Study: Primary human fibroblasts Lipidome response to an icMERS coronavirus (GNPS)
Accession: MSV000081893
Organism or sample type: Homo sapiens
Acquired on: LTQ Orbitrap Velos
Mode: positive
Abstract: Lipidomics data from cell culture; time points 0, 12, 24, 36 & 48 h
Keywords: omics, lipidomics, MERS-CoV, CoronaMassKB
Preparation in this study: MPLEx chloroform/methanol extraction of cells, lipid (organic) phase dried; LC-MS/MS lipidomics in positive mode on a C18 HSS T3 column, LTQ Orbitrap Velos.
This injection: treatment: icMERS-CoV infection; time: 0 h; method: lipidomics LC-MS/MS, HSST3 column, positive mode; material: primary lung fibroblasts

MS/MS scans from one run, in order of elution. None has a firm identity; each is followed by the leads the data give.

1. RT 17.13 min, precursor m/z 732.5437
97.1008=4% C7H13+, 111.1165=4%, 117.0906=16% C6H13O2+, 131.0698=6% C6H11O3+, 133.0854=100% C6H13O3+, 177.1115=27% C8H17O4+, 184.0727=25% C9H12O4+•, 221.1373=3%
-> [M+NH4]+ of C36H74O13; a weak lead is CCCCCCCCCCCCOCCOCCOCCOCCOCCOCCOCCOCCOCCOCCOCCOCCO or something close to it. Likely class: Organooxygen compounds. Confidence 0.52.
Candidates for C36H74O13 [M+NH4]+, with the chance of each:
  CCCCCCCCCCCCOCCOCCOCCOCCOCCOCCOCCOCCOCCOCCOCCOCCO: 0.41
  none of these: 0.59

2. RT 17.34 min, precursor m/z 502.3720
103.0387=48% C4H7O3+, 121.0644=79% C8H9O+, 133.0854=100%, 147.0799=21% C10H11O+, 149.0956=12% C10H13O+, 165.0905=84% C10H13O2+, 177.1115=21%, 209.1164=31% C12H17O3+, 247.2046=45% C17H27O+, 277.2154=7%, 291.2307=67%, 315.1789=6% C16H27O6+, 359.2049=27% C18H31O7+, 502.3790=7%
-> [M+NH4]+ of C27H48O7; a weak lead is CCCCCCCCCc1ccc(OCCOCCOCCOCCOCCOCCO)cc1 or something close to it. Likely class: Benzene and substituted derivatives. Confidence 0.51.
Candidates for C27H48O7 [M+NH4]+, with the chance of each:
  CCCCCCCCCc1ccc(OCCOCCOCCOCCOCCOCCO)cc1: 0.32
  CCCCCCC(C)(C)c1ccc(OCCOCCOCCOCCOCCOCCO)cc1: 0.29
  CCC(C)CCC(CC)c1ccc(OCCOCCOCCOCCOCCOCCO)cc1: 0.04
  none of these: 0.35

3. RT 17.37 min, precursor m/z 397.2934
109.1008=12% C8H13+, 121.0644=100% C8H9O+, 123.1163=6% C9H15+, 133.0854=42%, 147.0797=10% C10H11O+, 151.1476=7% C11H19+, 165.0904=76% C10H13O2+, 177.1115=7%, 183.1008=6% C10H15O3+, 209.1164=17% C12H17O3+, 247.2046=17% C17H27O+, 271.1528=43% C14H23O5+, 291.2308=15% C19H31O2+, 397.2900=8% C23H41O5+ precursor
-> [M+H]+ of C23H40O5; a weak lead is nonoxynol 4, CCCCCCCCCc1ccc(OCCOCCOCCOCCO)cc1 or something close to it. Confidence 0.51.
Candidates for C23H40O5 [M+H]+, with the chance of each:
  nonoxynol 4, CCCCCCCCCc1ccc(OCCOCCOCCOCCO)cc1: 0.05
  CCCCCCC(C)(C)c1ccc(OCCOCCOCCOCCO)cc1: 0.05
  none of these: 0.90

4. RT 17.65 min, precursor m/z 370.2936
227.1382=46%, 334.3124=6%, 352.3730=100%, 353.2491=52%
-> Composition C21H40NO4+; not identified further. This scan alone may not settle the call. Some main peaks are unassigned, so the spectrum may be mixed.

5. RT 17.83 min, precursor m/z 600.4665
97.1009=5% C7H13+, 111.1166=4%, 117.0907=11% C6H13O2+, 131.0698=4%, 133.0854=100% C6H13O3+, 140.1428=4%, 169.1945=3%, 177.1115=28% C8H17O4+, 221.1376=4%, 257.2467=6% C16H33O2+
-> [M+NH4]+ of C30H62O10; a weak lead is Polidocanol, CCCCCCCCCCCCOCCOCCOCCOCCOCCOCCOCCOCCOCCO or something close to it. Likely class: Organooxygen compounds. Confidence 0.58.
Candidates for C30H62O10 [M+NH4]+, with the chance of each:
  Polidocanol, CCCCCCCCCCCCOCCOCCOCCOCCOCCOCCOCCOCCOCCO: 0.58
  none of these: 0.42

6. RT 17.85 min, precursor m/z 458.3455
93.0697=5% C7H9+, 103.0387=20% C4H7O3+, 121.0645=100% C8H9O+, 133.0855=56%, 135.0800=8% C9H11O+, 147.0799=15% C10H11O+, 149.0957=9% C10H13O+, 165.0906=64% C10H13O2+, 177.1116=7%, 209.1165=16% C12H17O3+, 227.1270=4%, 247.2047=27% C17H27O+, 291.2308=22%, 315.1794=14% C16H27O6+
-> [M+NH4]+ of C25H44O6; a weak lead is CCCCCCC(C)(C)c1ccc(OCCOCCOCCOCCOCCO)cc1 or something close to it. Likely class: Benzene and substituted derivatives. Confidence 0.52.
Candidates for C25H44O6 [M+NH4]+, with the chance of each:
  CCCCCCC(C)(C)c1ccc(OCCOCCOCCOCCOCCO)cc1: 0.25
  CCCCCCCCCc1ccc(OCCOCCOCCOCCOCCO)cc1: 0.11
  CCCCCC(C)(CC)c1ccc(OCCOCCOCCOCCOCCO)cc1: 0.04
  CCC(C)CCC(CC)c1ccc(OCCOCCOCCOCCOCCO)cc1: 0.04
  none of these: 0.56

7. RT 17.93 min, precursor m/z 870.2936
149.0228=100% C8H5O3+, 193.0488=95% C10H9O4+, 199.0745=26% C13H11O2+, 217.0849=18% C13H13O3+, 235.0956=39% C13H15O4+, 261.1111=10% C15H17O4+, 341.0640=25% C18H13O7+, 359.0745=33% C18H15O8+, 385.0905=13% C20H17O8+, 401.1215=13% C21H21O8+, 427.1367=25% C23H23O8+, 619.1788=14% C33H31O12+, 767.1942=18% C41H35O15+, 853.2670=49% C46H45O16+
-> Tentative composition C46H48NO16+. Confidence 0.66.

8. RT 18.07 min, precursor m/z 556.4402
97.1010=5% C7H13+, 111.1167=5% C8H15+, 117.0908=9% C6H13O2+, 133.0856=100% C6H13O3+, 169.1947=5% C12H25+, 177.1118=37% C8H17O4+, 221.1376=7% C10H21O5+, 257.2469=14% C16H33O2+, 283.1744=3%, 301.2730=7% C18H37O3+, 327.2008=3%, 371.2267=11% C16H35O9+, 415.2835=82%, 539.4146=11% C28H59O9+
-> [M+NH4]+ of C28H58O9; probably Octaethylene glycol monododecyl ether, CCCCCCCCCCCCOCCOCCOCCOCCOCCOCCOCCOCCO or a near isomer. Confidence 0.71.
Candidates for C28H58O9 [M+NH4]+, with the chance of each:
  Octaethylene glycol monododecyl ether, CCCCCCCCCCCCOCCOCCOCCOCCOCCOCCOCCOCCO: 0.71
  none of these: 0.29

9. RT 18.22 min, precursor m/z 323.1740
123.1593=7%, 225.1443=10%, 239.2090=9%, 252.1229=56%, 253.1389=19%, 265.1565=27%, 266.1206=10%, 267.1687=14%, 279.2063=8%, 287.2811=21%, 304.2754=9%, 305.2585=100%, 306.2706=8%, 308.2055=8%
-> Composition C20H23N2O2+; not identified further. This scan alone may not settle the call.

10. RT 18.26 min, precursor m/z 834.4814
101.0596=41% C5H9O2+, 111.0439=10% C6H7O2+, 115.0751=20% C6H11O2+, 133.0856=21% C6H13O3+, 169.0855=10% C9H13O3+, 183.1012=8% C10H15O3+, 185.1532=100% C11H21O2+, 187.0959=18% C9H15O4+, 241.1428=19% C13H21O4+, 287.1483=17% C14H23O6+, 301.1639=28% C15H25O6+, 371.2418=28% C20H35O6+, 385.2576=8% C21H37O6+, 487.2519=7% C24H39O10+
-> Tentative composition C41H72NO16+. Confidence 0.63.

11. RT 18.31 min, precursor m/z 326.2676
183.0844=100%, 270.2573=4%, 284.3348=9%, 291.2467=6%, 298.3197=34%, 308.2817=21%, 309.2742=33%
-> Tentative composition C19H36NO3+. This scan alone may not settle the call. Some main peaks are unassigned, so the spectrum may be mixed.

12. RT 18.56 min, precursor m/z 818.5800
133.0855=11% C6H13O3+, 255.2310=100% C16H31O2+
-> [M+NH4]+ of C40H80O15; probably CCCCCCCCCCCCCC(=O)OCCOCCOCCOCCOCCOCCOCCOCCOCCOCCOCCOCCOCCO or a near isomer. This scan alone may not settle the call. Confidence 0.73.
Candidates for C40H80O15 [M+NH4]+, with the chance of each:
  CCCCCCCCCCCCCC(=O)OCCOCCOCCOCCOCCOCCOCCOCCOCCOCCOCCOCCOCCO: 0.73
  none of these: 0.27

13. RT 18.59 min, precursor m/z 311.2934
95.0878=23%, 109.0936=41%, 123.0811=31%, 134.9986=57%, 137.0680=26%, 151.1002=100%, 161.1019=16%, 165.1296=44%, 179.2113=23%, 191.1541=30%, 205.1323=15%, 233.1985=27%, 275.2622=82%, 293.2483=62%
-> Tentative composition C20H39O2+. Some main peaks are unassigned, so the spectrum may be mixed.

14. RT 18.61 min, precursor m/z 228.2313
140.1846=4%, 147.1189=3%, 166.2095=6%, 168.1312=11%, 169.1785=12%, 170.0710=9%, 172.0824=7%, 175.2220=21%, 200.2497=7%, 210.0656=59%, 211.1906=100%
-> Tentative composition C14H30NO+. Some main peaks are unassigned, so the spectrum may be mixed.

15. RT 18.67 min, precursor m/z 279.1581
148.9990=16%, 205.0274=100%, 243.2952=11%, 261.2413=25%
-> Composition C16H23O4+; not identified further. This scan alone may not settle the call. Some main peaks are unassigned, so the spectrum may be mixed.
